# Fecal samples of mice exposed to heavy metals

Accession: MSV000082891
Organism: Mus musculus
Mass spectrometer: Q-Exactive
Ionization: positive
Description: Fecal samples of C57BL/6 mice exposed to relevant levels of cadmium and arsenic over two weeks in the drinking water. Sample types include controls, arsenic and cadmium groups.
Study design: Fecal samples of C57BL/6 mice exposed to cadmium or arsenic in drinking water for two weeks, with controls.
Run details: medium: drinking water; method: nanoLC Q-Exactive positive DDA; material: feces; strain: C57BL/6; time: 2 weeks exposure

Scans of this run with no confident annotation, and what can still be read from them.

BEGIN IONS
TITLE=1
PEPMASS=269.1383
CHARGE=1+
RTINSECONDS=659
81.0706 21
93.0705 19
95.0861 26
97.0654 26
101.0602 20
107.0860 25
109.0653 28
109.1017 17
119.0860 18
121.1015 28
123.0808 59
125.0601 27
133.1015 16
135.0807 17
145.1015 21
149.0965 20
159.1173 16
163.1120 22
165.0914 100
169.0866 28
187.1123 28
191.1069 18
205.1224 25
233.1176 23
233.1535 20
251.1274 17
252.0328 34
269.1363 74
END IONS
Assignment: Neutral losses: 2 H2O to 233.1176, CH2O2 + H2O to 205.1224, C6H10O4 to 123.0808, C6H10O5 to 107.0860. Fragments with one fitting formula: 159.1173 C12H15+, 145.1015 C11H13+, 133.1015 C10H13+, 121.1015 C9H13+, 119.0860 C9H11+, 109.1017 C8H13+, 109.0653 C7H9O+, 107.0860 C8H11+, 101.0602 C5H9O2+, 97.0654 C6H9O+, 95.0861 C7H11+, 93.0705 C7H9+, 81.0706 C6H9+.

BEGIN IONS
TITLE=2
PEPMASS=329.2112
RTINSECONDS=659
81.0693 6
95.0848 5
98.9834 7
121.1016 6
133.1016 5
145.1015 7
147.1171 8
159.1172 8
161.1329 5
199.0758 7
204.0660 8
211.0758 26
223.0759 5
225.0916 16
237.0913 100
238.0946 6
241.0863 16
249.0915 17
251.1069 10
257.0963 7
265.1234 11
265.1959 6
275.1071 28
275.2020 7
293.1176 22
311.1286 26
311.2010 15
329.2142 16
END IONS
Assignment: Ion formula probably C21H29O3+. Much of the strong signal is not assigned to this ion.

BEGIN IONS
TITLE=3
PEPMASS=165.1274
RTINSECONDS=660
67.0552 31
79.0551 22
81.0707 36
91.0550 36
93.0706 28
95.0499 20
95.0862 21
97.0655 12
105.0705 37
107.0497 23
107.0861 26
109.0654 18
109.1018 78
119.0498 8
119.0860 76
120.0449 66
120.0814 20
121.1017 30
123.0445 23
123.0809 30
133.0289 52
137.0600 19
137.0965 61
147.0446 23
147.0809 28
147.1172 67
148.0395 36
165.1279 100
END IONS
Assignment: Neutral losses: H2O to 147.1172, C2H4 to 137.0965, C3H6 to 123.0809, C2H6O to 119.0860. Tentative formulas, best first: C11H17O+, score 0.94. If C11H17O+: assigned ions: 147.1172 C11H15+, 137.0965 C9H13O+, 123.0809 C8H11O+, 121.1017 C9H13+, 119.0860 C9H11+, 109.1018 C8H13+, 109.0654 C7H9O+, 107.0861 C8H11+, 107.0497 C7H7O+, 105.0705 C8H9+, 97.0655 C6H9O+, 95.0862 C7H11+, 95.0499 C6H7O+, 93.0706 C7H9+, 91.0550 C7H7+, 81.0707 C6H9+, 79.0551 C6H7+, 67.0552 C5H7+.

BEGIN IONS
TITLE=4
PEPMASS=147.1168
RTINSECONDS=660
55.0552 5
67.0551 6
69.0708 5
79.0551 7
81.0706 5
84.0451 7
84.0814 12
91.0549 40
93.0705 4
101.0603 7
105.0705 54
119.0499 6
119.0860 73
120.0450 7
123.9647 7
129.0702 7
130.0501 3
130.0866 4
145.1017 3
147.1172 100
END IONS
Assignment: Neutral losses: C2H4 to 119.0860, C3H6 to 105.0705, C4H8 to 91.0549. Fragments with one fitting formula: 119.0860 C9H11+, 105.0705 C8H9+, 93.0705 C7H9+, 91.0549 C7H7+, 81.0706 C6H9+, 79.0551 C6H7+, 69.0708 C5H9+, 67.0551 C5H7+, 55.0552 C4H7+. Often a marker: 91.0549 (benzyl or tropylium); isomers are possible.

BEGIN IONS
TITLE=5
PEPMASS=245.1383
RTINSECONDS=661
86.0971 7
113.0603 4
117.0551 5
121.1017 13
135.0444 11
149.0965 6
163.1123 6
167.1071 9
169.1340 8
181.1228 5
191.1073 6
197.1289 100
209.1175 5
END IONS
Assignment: Ion C12H21O5+, likely [M+H]+ of C12H20O5; structure open. Much of the strong signal is not assigned to this ion.

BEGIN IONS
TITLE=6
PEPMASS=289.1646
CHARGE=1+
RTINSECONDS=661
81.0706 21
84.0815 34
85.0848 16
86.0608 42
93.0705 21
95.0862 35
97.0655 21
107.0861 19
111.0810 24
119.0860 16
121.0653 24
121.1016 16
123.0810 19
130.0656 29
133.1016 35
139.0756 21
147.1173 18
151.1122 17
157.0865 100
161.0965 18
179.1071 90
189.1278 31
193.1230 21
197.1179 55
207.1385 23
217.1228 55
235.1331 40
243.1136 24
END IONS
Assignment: Neutral losses: 3 H2O to 235.1331. Fragments with one fitting formula: 130.0656 C9H8N+, 123.0810 C8H11O+, 121.1016 C9H13+, 121.0653 C8H9O+, 119.0860 C9H11+, 111.0810 C7H11O+, 107.0861 C8H11+, 97.0655 C6H9O+, 95.0862 C7H11+, 93.0705 C7H9+, 86.0608 C4H8NO+, 84.0815 C5H10N+, 81.0706 C6H9+. Often a marker: 130.0656 (indole methylene), 84.0815 (lysine or pipecolate immonium); isomers are possible.

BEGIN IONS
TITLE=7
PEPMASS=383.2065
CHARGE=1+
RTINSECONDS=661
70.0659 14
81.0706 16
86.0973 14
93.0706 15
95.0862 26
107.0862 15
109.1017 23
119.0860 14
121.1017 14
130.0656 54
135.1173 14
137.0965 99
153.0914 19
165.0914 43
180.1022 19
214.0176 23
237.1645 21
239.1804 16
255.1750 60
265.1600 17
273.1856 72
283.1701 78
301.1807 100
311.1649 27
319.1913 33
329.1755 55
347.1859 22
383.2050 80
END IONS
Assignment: Neutral losses: 2 H2O to 347.1859, 3 H2O to 329.1755, CH2O2 + H2O to 319.1913. Fragments with one fitting formula: 135.1173 C10H15+, 130.0656 C9H8N+, 121.1017 C9H13+, 119.0860 C9H11+, 109.1017 C8H13+, 107.0862 C8H11+, 95.0862 C7H11+, 93.0706 C7H9+, 86.0973 C5H12N+, 81.0706 C6H9+, 70.0659 C4H8N+. Often a marker: 130.0656 (indole methylene); isomers are possible.

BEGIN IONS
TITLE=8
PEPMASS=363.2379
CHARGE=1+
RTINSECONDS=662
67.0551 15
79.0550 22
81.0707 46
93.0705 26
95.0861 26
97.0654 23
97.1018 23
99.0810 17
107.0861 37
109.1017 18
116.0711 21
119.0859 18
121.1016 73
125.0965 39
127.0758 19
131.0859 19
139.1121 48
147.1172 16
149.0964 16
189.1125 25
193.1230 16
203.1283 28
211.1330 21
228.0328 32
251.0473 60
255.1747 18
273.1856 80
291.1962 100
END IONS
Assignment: Ion C18H35O7+, likely [M+H]+ of C18H34O7; structure open.
Peak formulas, by exact mass: 67.0551 C5H7+; 79.0550 C6H7+; 81.0707 C6H9+; 93.0705 C7H9+; 95.0861 C7H11+; 97.0654 C6H9O+; 97.1018 C7H13+; 99.0810 C6H11O+; 107.0861 C8H11+; 109.1017 C8H13+; 119.0859 C9H11+; 121.1016 C9H13+; 125.0965 C8H13O+; 127.0758 C7H11O2+; 131.0859 C10H11+; 139.1121 C9H15O+; 147.1172 C11H15+; 149.0964 C10H13O+; 189.1125 C9H17O4+ loss of C9H18O3; 193.1230 C12H17O2+ loss of C6H18O5; 203.1283 C10H19O4+ loss of C8H16O3; 273.1856 C18H25O2+ loss of H10O5; 291.1962 C18H27O3+ loss of H8O4

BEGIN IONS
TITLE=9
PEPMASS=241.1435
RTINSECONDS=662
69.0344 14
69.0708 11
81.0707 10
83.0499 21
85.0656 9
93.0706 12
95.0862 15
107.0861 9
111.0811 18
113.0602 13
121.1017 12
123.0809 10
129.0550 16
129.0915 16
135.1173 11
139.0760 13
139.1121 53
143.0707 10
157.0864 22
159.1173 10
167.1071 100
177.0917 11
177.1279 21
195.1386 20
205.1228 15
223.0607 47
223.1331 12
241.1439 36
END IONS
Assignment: Ion C13H21O4+, likely [M+H]+ of C13H20O4; structure open.
Peak formulas, by exact mass: 69.0344 C4H5O+ loss of C9H16O3; 69.0708 C5H9+ loss of C8H12O4; 81.0707 C6H9+ loss of C7H12O4; 83.0499 C5H7O+ loss of C8H14O3; 85.0656 C5H9O+ loss of C8H12O3; 93.0706 C7H9+ loss of C6H12O4; 95.0862 C7H11+ loss of C6H10O4; 107.0861 C8H11+ loss of C5H10O4; 111.0811 C7H11O+ loss of C6H10O3; 113.0602 C6H9O2+ loss of C7H12O2; 121.1017 C9H13+ loss of C4H8O4; 123.0809 C8H11O+ loss of C5H10O3; 129.0550 C6H9O3+ loss of C7H12O; 129.0915 C7H13O2+ loss of C6H8O2; 135.1173 C10H15+ loss of C3H6O4; 139.0760 C8H11O2+ loss of C5H10O2; 139.1121 C9H15O+ loss of C4H6O3; 143.0707 C7H11O3+ loss of C6H10O; 157.0864 C8H13O3+ loss of C5H8O; 159.1173 C12H15+ loss of CH6O4; 167.1071 C10H15O2+ loss of C3H6O2; 177.0917 C11H13O2+ loss of C2H8O2; 177.1279 C12H17O+ loss of CH2O2 + H2O; 195.1386 C12H19O2+ loss of CH2O2; 205.1228 C13H17O2+ loss of 2 H2O; 223.1331 C13H19O3+ loss of H2O; 241.1439 C13H21O4+ precursor

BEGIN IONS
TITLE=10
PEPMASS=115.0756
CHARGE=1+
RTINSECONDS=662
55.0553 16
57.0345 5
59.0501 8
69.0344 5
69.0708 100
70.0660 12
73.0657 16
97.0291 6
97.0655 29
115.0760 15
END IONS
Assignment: Neutral losses: H2O to 97.0655, C2H2O to 73.0657, CH2O2 to 69.0708, C2H4O2 to 55.0553. Fragments with one fitting formula: 97.0655 C6H9O+, 73.0657 C4H9O+, 70.0660 C4H8N+, 69.0708 C5H9+, 69.0344 C4H5O+, 59.0501 C3H7O+, 57.0345 C3H5O+, 55.0553 C4H7+.

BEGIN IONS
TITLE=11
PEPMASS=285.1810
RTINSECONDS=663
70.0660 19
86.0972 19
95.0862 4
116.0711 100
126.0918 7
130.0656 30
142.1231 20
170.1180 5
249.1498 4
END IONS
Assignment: Ion C14H25N2O4+, likely [M+H]+ of C14H24N2O4; structure open. A better scan would help confirm this.
Peak formulas, by exact mass: 70.0660 C4H8N+; 86.0972 C5H12N+ loss of C9H13NO4; 95.0862 C7H11+ loss of C7H14N2O4; 116.0711 C5H10NO2+ loss of C9H15NO2; 126.0918 C7H12NO+ loss of C7H13NO3; 130.0656 C9H8N+ loss of C5H17NO4; 142.1231 C8H16NO+ loss of C6H9NO3; 170.1180 C9H16NO2+ loss of C5H9NO2
Structure candidates for C14H24N2O4 [M+H]+, most likely first: CCC(=O)NC(C(=O)N1CCCC1C(=O)O)C(C)CC (in silico): 0.07; CCC(=O)NC(CC(C)C)C(=O)N1CCCC1C(=O)O (in silico): 0.03; not listed: 0.90

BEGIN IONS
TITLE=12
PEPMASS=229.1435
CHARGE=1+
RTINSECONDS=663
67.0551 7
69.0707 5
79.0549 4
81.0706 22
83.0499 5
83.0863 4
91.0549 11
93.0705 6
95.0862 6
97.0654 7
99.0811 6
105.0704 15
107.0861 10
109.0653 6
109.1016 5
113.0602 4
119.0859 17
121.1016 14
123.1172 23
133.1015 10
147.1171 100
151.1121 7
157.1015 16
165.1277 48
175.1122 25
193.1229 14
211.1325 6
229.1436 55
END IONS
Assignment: Probably FA 12:2;O2, C12H20O4, as [M+H]+.
Peak formulas, by exact mass: 67.0551 C5H7+ loss of C7H14O4; 69.0707 C5H9+ loss of C7H12O4; 79.0549 C6H7+ loss of C6H14O4; 81.0706 C6H9+ loss of C6H12O4; 83.0499 C5H7O+ loss of C7H14O3; 83.0863 C6H11+ loss of C6H10O4; 91.0549 C7H7+ loss of C5H14O4; 93.0705 C7H9+ loss of C5H12O4; 95.0862 C7H11+ loss of C5H10O4; 97.0654 C6H9O+ loss of C6H12O3; 99.0811 C6H11O+ loss of C6H10O3; 105.0704 C8H9+ loss of C4H12O4; 107.0861 C8H11+ loss of C4H10O4; 109.0653 C7H9O+ loss of C5H12O3; 109.1016 C8H13+ loss of C4H8O4; 113.0602 C6H9O2+ loss of C6H12O2; 119.0859 C9H11+ loss of C3H10O4; 121.1016 C9H13+ loss of C3H8O4; 123.1172 C9H15+ loss of C3H6O4; 133.1015 C10H13+ loss of C2H8O4; 147.1171 C11H15+ loss of CH6O4; 151.1121 C10H15O+ loss of C2H6O3; 157.1015 C12H13+ loss of H8O4; 165.1277 C11H17O+ loss of CH2O2 + H2O; 175.1122 C12H15O+ loss of 3 H2O; 193.1229 C12H17O2+ loss of 2 H2O; 229.1436 C12H21O4+ precursor

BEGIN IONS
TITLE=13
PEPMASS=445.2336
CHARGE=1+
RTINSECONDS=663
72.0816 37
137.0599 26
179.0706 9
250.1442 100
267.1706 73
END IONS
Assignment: [M+H]+ of C24H32N2O6; best candidate, uncertain: JBIR-94, COc1cc(CCC(=O)NCCCCNC(=O)CCc2ccc(O)c(OC)c2)ccc1O. Class: Phenols.
Peak formulas, by exact mass: 72.0816 C4H10N+; 137.0599 C8H9O2+; 179.0706 C10H11O3+; 250.1442 C14H20NO3+ loss of C10H13NO3; 267.1706 C14H23N2O3+ loss of C10H10O3
Structure candidates for C24H32N2O6 [M+H]+, most likely first: JBIR-94, COc1cc(CCC(=O)NCCCCNC(=O)CCc2ccc(O)c(OC)c2)ccc1O: 0.70; not listed: 0.30

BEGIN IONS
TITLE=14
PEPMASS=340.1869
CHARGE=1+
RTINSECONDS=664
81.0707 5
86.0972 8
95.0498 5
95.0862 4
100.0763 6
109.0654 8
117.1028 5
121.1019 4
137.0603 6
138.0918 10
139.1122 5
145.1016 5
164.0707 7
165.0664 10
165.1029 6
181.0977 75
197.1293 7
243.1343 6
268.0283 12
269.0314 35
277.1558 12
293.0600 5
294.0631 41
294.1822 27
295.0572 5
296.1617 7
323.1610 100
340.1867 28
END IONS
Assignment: Ion C16H26N3O5+, likely [M+H]+ of C16H25N3O5; structure open.
Peak formulas, by exact mass: 81.0707 C6H9+; 86.0972 C5H12N+; 95.0498 C6H7O+; 95.0862 C7H11+; 100.0763 C5H10NO+; 109.0654 C7H9O+; 117.1028 C5H13N2O+; 121.1019 C9H13+; 137.0603 C8H9O2+; 138.0918 C8H12NO+; 139.1122 C9H15O+; 145.1016 C11H13+ loss of C5H13N3O5; 164.0707 C9H10NO2+ loss of C7H16N2O3; 165.0664 C8H9N2O2+ loss of C8H17NO3; 165.1029 C9H13N2O+ loss of C7H13NO4; 181.0977 C9H13N2O2+ loss of C7H13NO3; 197.1293 C10H17N2O2+ loss of C6H9NO3; 243.1343 C11H19N2O4+ loss of C5H7NO; 277.1558 C15H21N2O3+ loss of CH5NO2; 294.1822 C15H24N3O3+ loss of CH2O2; 296.1617 C14H22N3O4+ loss of C2H4O; 323.1610 C16H23N2O5+ loss of NH3; 340.1867 C16H26N3O5+ precursor

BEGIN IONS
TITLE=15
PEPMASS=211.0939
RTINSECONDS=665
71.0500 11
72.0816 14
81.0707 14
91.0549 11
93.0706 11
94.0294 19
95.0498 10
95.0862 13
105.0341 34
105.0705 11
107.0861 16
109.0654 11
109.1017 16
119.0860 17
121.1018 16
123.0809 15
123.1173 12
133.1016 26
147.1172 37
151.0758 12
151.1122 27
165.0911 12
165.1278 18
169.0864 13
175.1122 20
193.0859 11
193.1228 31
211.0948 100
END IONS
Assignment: Ion formula probably C9H16NaO4+. A better scan would help confirm this.
Peak formulas, by exact mass: 71.0500 C4H7O+ loss of C5H9NaO3; 81.0707 C6H9+ loss of C3H7NaO4; 91.0549 C7H7+ loss of C2H9NaO4; 93.0706 C7H9+ loss of C2H7NaO4; 95.0498 C6H7O+ loss of C3H9NaO3; 95.0862 C7H11+ loss of C2H5NaO4; 105.0341 C7H5O+ loss of C2H11NaO3; 105.0705 C8H9+ loss of CH7NaO4; 107.0861 C8H11+ loss of CH5NaO4; 109.0654 C7H9O+ loss of C2H7NaO3; 109.1017 C8H13+ loss of CH3NaO4; 119.0860 C9H11+ loss of H5NaO4; 123.0809 C8H11O+ loss of CH5NaO3; 151.0758 C9H11O2+ loss of H5NaO2; 169.0864 C9H13O3+ loss of H3NaO; 211.0948 C9H16NaO4+ precursor

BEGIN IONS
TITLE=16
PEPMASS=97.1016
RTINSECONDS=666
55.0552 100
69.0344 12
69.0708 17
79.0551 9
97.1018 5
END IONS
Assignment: The ion is C7H13+. A better scan would help confirm this.
Peak formulas, by exact mass: 55.0552 C4H7+ loss of C3H6; 69.0708 C5H9+ loss of C2H4; 97.1018 C7H13+ precursor

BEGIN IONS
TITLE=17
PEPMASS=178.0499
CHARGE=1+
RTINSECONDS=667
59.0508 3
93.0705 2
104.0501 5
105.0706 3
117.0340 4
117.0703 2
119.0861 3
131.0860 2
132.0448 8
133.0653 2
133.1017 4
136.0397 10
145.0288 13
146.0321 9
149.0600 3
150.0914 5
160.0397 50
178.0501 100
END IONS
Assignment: Ion C9H8NO3+, likely [M+H]+ of C9H7NO3; structure open.
Peak formulas, by exact mass: 104.0501 C7H6N+ loss of C2H2O3; 117.0340 C8H5O+ loss of CH3NO2; 132.0448 C8H6NO+ loss of CH2O2; 136.0397 C7H6NO2+ loss of C2H2O; 160.0397 C9H6NO2+ loss of H2O; 178.0501 C9H8NO3+ precursor

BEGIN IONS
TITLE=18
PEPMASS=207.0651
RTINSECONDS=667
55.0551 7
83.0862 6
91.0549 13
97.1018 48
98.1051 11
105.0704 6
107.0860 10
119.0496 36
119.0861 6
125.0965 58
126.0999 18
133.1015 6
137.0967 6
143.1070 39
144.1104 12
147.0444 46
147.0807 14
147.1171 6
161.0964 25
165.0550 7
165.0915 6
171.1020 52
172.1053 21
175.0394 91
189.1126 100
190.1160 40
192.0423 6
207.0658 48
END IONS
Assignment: The ion is C11H11O4+. A better scan would help confirm this. Much of the strong signal is not assigned to this ion.

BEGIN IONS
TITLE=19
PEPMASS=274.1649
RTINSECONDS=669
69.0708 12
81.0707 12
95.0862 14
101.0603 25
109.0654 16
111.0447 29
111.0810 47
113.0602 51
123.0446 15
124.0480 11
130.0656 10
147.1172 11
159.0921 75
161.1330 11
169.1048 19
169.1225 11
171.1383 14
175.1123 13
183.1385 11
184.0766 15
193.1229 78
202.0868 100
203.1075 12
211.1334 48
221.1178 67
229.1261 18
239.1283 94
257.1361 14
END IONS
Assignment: Ion formula probably C13H24NO5+.
Peak formulas, by exact mass: 69.0708 C5H9+; 81.0707 C6H9+ loss of C7H15NO5; 95.0862 C7H11+ loss of C6H13NO5; 101.0603 C5H9O2+ loss of C8H15NO3; 109.0654 C7H9O+ loss of C6H15NO4; 111.0447 C6H7O2+ loss of C7H17NO3; 111.0810 C7H11O+ loss of C6H13NO4; 113.0602 C6H9O2+ loss of C7H15NO3; 123.0446 C7H7O2+ loss of C6H17NO3; 147.1172 C11H15+ loss of C2H9NO5; 161.1330 C12H17+ loss of CH7NO5; 169.1225 C10H17O2+ loss of C3H7NO3; 171.1383 C10H19O2+ loss of C3H5NO3; 175.1123 C12H15O+ loss of CH9NO4; 183.1385 C11H19O2+ loss of C2H5NO3; 193.1229 C12H17O2+ loss of CH7NO3; 203.1075 C13H15O2+ loss of H9NO3; 211.1334 C12H19O3+ loss of CH5NO2; 221.1178 C13H17O3+ loss of 2 H2O + NH3; 239.1283 C13H19O4+ loss of H2O + NH3
